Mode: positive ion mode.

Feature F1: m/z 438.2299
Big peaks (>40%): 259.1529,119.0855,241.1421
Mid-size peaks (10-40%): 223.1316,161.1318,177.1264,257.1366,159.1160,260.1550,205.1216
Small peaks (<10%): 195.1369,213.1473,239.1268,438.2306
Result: Formula candidates: C26H32NO5+, score 0.33. tR 0.5 min.

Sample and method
Source given for the study: eudicotyledons
MS platform: Maxis II q-TOF
Preparation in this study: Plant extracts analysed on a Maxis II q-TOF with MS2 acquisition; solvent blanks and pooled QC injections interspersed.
Material: stem
Study: Various plant parts
Accession: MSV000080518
